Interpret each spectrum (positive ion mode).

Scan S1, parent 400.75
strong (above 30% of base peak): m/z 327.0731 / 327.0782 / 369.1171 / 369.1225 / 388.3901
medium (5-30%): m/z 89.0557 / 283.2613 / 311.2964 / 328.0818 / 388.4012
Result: No confident match or formula. RT = 1403 s

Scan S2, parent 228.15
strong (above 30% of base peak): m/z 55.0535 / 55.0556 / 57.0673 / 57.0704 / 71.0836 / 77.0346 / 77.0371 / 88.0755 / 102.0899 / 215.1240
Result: No annotation. RT = 1404 s

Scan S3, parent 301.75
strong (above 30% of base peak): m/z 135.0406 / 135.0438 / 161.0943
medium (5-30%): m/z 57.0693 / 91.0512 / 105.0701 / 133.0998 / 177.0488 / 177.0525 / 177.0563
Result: Not annotated. RT = 1402 s

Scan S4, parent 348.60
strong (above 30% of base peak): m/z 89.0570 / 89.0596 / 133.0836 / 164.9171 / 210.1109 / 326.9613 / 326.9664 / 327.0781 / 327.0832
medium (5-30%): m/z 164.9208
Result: Low-mass fragments fit 89.0596 C4H9O2+. RT = 1406 s

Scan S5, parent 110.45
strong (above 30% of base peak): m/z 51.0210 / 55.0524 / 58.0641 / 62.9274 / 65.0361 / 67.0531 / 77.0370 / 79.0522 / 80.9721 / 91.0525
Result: No annotation. RT = 1405 s

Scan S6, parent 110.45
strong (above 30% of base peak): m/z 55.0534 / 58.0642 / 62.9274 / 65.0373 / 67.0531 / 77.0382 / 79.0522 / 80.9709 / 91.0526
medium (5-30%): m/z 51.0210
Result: No annotation. RT = 1406 s

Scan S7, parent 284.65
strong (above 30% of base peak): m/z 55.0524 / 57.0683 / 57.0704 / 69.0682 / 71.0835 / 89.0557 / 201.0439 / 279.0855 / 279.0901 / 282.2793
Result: Low-mass fragments fit 57.0704 C4H9+. RT = 1403 s

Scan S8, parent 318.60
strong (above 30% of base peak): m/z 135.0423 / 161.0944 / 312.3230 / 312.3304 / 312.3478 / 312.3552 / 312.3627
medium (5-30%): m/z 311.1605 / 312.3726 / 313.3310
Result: No confident match or formula. RT = 1404 s

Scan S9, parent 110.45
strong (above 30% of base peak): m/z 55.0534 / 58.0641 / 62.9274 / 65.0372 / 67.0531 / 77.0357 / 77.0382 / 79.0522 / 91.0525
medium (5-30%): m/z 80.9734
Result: Unassigned. RT = 1405 s

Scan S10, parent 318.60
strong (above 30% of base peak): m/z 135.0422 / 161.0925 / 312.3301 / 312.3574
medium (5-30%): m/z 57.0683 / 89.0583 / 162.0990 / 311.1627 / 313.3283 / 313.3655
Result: No confident match or formula. RT = 1402 s

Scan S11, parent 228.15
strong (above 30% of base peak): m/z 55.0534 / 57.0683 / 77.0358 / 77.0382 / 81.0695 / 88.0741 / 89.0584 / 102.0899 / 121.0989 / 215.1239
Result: Low-mass fragments fit 81.0695 C6H9+, 77.0382 C6H5+. RT = 1406 s

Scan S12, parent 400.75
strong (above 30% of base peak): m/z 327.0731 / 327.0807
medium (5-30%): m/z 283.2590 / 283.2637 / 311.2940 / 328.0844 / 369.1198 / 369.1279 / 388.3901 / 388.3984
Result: No confident match or formula. RT = 1402 s

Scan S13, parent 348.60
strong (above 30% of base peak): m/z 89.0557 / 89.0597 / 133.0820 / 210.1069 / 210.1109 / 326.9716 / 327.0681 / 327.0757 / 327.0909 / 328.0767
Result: Low-mass fragments fit 89.0597 C4H9O2+. RT = 1402 s

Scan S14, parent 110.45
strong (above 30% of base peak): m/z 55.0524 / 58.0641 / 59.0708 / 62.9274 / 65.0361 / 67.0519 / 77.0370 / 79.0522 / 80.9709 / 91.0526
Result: No annotation. RT = 1403 s

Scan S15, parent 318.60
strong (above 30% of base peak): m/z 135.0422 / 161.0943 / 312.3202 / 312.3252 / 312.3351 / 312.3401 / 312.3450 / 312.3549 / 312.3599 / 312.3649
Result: Unknown. RT = 1403 s

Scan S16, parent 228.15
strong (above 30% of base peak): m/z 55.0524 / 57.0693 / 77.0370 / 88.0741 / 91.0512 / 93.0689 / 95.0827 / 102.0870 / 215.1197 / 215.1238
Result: Not annotated. RT = 1403 s

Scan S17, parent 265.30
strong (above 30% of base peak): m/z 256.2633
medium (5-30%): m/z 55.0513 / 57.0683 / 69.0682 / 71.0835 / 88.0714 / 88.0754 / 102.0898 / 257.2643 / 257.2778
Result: Unassigned. RT = 1406 s

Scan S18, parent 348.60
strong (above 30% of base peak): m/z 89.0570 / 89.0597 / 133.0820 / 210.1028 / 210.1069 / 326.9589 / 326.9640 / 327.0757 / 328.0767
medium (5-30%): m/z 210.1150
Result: Low-mass fragments fit 89.0597 C4H9O2+. RT = 1403 s

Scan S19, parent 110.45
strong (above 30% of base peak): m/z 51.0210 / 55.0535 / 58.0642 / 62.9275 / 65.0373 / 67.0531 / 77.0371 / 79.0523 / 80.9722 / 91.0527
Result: No annotation. RT = 1403 s

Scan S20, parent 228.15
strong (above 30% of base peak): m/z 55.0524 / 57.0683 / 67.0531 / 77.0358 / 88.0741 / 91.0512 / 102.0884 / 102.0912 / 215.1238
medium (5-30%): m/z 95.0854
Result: Low-mass fragments fit 95.0854 C7H11+. RT = 1402 s

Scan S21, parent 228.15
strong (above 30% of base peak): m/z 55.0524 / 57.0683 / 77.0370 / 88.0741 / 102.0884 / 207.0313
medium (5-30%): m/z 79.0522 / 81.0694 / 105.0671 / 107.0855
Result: Low-mass fragments fit 107.0855 C8H11+. RT = 1406 s

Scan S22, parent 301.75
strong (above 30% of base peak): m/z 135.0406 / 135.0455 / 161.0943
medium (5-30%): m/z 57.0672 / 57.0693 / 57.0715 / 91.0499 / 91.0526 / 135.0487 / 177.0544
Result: Unknown. RT = 1403 s

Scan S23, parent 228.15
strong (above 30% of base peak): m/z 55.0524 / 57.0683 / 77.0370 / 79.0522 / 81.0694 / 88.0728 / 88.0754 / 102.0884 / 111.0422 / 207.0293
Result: No annotation. RT = 1405 s

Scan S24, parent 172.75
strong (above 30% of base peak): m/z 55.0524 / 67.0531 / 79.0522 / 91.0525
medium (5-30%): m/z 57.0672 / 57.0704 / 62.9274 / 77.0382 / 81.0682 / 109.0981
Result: No annotation. RT = 1405 s

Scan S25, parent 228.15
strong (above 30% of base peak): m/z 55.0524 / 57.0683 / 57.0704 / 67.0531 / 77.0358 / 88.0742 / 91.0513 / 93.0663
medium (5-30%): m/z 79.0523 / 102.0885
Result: Unknown. RT = 1404 s

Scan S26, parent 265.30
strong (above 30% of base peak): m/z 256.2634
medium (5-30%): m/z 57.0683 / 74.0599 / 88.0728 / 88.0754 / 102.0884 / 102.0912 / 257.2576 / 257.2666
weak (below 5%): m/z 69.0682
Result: Unassigned. RT = 1402 s

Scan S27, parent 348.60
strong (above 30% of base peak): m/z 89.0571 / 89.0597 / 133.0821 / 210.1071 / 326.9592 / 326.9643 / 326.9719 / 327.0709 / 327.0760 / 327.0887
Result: Low-mass fragments fit 89.0597 C4H9O2+. RT = 1404 s

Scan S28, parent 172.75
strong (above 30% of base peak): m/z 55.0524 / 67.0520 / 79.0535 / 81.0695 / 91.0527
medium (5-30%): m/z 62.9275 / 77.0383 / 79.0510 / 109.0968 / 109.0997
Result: Unassigned. RT = 1404 s

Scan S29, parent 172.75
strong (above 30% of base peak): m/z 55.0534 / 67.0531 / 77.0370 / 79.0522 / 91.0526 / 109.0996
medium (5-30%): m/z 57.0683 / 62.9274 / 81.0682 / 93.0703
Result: Not annotated. RT = 1403 s

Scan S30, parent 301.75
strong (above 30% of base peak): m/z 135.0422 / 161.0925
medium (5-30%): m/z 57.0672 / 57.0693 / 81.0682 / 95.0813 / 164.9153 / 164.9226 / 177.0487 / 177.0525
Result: Unknown. RT = 1406 s

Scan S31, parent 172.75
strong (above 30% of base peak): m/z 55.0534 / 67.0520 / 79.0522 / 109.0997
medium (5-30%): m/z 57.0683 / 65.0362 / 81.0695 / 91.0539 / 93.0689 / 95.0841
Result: Not annotated. RT = 1406 s

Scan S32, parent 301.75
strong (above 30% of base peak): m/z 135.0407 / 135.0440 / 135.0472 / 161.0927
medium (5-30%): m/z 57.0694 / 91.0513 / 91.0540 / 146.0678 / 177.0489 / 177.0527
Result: Low-mass fragments fit 91.0540 C7H7+. RT = 1404 s

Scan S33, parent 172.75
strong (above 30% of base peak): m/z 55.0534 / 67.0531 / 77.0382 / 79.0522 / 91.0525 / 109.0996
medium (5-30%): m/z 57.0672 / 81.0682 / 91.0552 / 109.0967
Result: Not annotated. RT = 1406 s

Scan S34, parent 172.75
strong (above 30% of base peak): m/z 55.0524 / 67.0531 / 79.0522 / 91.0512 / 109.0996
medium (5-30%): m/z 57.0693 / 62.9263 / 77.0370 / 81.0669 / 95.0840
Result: Unknown. RT = 1402 s

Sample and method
Organism listed for the study: Water
Preparation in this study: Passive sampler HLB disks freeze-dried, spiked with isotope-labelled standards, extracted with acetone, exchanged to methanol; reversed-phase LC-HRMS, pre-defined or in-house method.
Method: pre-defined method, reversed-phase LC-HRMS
Material: river water passive sampler extract
